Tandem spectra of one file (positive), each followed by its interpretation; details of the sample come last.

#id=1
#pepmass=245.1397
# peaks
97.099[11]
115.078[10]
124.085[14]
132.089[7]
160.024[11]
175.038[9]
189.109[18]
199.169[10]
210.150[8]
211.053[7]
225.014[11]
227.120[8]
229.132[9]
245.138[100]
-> Tentative composition C12H21O5+. This scan alone may not settle the call. Observed at 4.3 min.

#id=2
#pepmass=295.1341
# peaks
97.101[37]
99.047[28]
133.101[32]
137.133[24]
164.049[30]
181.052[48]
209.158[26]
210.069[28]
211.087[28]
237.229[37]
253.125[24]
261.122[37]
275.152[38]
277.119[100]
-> Mass differences fit C2H2O to 253.125. By mass alone: 137.133 C10H17+, 133.101 C10H13+, 97.101 C7H13+. Observed at 2.8 min.

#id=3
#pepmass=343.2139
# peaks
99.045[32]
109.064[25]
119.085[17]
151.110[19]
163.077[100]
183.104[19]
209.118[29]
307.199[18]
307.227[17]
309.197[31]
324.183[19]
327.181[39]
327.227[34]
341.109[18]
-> By mass alone: 119.085 C9H11+. Observed at 3.8 min.

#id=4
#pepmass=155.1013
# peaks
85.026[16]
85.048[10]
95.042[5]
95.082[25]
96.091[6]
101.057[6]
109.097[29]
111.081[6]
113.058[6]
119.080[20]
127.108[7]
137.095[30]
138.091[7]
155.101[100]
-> Mass differences fit 2 H2O to 119.080, CH2O2 to 109.097. Observed at 3.5 min.

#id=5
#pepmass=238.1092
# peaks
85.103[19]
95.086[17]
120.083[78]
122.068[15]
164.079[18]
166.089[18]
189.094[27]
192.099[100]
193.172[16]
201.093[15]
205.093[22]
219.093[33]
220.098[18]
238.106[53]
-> Mass differences fit H2O to 220.098. By mass alone: 95.086 C7H11+. Observed at 2.8 min.

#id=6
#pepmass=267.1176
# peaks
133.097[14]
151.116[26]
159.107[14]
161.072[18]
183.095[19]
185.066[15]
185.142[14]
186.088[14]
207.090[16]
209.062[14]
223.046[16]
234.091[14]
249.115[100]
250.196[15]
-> Tentative composition C12H20NaO5+. This scan alone may not settle the call. Some main peaks are unassigned, so the spectrum may be mixed. Observed at 2.2 min.

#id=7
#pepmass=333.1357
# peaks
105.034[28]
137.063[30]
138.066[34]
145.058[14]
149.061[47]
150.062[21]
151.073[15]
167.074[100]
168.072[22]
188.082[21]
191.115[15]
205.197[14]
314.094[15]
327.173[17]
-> Tentative composition C18H21O6+. This scan alone may not settle the call. Some main peaks are unassigned, so the spectrum may be mixed. Observed at 2.3 min.

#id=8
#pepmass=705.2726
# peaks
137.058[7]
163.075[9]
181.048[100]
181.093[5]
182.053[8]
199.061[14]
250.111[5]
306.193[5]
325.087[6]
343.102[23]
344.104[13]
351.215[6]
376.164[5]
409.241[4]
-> C35H45O15+; most likely C35H44O15 as [M+H]+. No structure assigned. Likely class: Lignan glycosides. This scan alone may not settle the call. (p = 0.90). Observed at 3.5 min.
Peaks:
  409.241: C19H37O9+
  351.215: C20H31O5+
  343.102: C15H19O9+
  325.087: C22H13O3+
  199.061: C9H11O5+
  181.048: C9H9O4+
  163.075: C10H11O2+
Chance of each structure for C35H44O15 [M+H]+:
  COc1cc(CC(CO)C(CO)Cc2ccc(OC3OC(COC(=O)c4cc(OC)c(O)c(OC)c4)C(O)C(O)C3O)c(OC)c2)ccc1O (in silico): 13%
  none of these: 87%

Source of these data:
Sample origin: Homo sapiens
Mass spectrometer: maXis
Preparation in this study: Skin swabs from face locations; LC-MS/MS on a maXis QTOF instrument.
This injection: time: day 1, 4 hours after first use; material: facial skin swab; treatment: Colgate facial cleanser
Study: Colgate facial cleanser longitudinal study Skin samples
